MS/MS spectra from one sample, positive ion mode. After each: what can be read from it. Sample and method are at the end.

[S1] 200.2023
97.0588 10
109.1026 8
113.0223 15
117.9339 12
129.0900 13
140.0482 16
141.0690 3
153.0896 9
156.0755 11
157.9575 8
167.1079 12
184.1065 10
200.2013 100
Best ion formula, uncertain: C12H26NO+. A better scan would help confirm this. Retention 1.7 min.

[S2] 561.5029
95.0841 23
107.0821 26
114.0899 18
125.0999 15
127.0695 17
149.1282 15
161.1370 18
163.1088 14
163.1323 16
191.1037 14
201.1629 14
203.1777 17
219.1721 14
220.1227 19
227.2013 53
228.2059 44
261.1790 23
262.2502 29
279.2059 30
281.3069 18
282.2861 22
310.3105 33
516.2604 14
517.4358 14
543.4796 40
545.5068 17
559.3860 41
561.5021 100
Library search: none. Formula: undetermined. Fragments with one fitting formula: 163.1323 C8H19O3+. Retention 9.6 min.

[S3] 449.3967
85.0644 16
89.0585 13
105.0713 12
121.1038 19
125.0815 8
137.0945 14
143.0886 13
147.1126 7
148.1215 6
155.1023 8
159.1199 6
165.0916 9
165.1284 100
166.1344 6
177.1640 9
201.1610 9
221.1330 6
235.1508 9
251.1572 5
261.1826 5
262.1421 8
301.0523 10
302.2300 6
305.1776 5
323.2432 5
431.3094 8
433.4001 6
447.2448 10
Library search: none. Formula: undetermined. Fragments with one fitting formula: 165.1284 C11H17O+, 89.0585 C4H9O2+. Retention 9.0 min.

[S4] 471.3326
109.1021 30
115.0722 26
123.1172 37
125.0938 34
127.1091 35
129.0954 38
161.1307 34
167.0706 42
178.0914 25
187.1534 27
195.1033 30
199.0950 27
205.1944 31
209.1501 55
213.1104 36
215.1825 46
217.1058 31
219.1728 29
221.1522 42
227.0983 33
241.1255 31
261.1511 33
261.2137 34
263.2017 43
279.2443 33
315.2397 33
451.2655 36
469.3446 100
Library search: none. Formula: undetermined. Fragments with one fitting formula: 123.1172 C9H15+, 109.1021 C8H13+. Retention 7.5 min.

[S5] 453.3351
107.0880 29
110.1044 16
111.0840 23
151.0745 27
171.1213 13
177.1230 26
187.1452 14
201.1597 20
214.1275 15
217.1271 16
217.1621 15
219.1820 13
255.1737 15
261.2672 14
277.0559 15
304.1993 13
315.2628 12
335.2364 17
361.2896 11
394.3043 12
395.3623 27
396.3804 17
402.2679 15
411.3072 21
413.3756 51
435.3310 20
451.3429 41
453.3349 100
Best ion formula, uncertain: C30H45O3+. Some main peaks are unassigned, so the spectrum may be mixed. Retention 7.4 min.

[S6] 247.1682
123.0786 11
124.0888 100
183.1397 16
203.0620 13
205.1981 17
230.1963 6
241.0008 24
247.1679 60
Best ion formula, uncertain: C16H23O2+. Estimated probability 0.52. Retention 5.1 min.

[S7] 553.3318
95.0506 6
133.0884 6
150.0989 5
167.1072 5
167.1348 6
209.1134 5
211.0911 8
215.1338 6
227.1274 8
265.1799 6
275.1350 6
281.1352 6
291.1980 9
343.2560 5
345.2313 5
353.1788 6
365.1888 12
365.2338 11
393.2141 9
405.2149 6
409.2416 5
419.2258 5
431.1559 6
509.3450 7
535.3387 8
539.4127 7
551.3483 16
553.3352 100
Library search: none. Formula: undetermined. Losses from the precursor: CO2 to 509.3450. Retention 6.4 min.

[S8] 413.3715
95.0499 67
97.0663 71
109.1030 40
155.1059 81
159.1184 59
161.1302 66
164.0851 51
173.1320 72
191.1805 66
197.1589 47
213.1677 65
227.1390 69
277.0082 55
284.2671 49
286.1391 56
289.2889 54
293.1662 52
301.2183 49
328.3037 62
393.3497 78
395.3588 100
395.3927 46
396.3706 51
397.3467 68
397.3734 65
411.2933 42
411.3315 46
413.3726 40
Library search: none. Formula: undetermined. Losses from the precursor: H2O to 395.3588. Fragments with one fitting formula: 173.1320 C13H17+, 95.0499 C6H7O+. Retention 7.4 min.

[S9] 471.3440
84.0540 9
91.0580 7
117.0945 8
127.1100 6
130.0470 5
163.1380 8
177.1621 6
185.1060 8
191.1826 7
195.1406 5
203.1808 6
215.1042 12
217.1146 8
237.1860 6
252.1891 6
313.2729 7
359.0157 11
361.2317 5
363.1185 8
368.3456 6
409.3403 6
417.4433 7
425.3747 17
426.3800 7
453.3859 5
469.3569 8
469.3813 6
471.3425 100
Best ion formula, uncertain: C28H48NaO4+. Another ion of the same compound would help confirm this. Retention 8.8 min.

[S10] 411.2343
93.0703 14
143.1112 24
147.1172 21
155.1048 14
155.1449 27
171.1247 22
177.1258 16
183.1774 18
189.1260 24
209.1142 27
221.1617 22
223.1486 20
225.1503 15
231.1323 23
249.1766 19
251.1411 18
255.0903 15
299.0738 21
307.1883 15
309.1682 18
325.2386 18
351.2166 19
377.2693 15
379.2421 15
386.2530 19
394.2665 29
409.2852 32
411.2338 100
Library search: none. Formula: undetermined. Fragments with one fitting formula: 147.1172 C11H15+, 93.0703 C7H9+. Retention 5.6 min.

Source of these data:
MS platform: maXis
Study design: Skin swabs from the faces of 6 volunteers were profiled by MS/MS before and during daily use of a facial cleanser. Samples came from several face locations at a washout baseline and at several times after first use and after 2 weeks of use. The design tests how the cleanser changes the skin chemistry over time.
Sample: run type: blank
Data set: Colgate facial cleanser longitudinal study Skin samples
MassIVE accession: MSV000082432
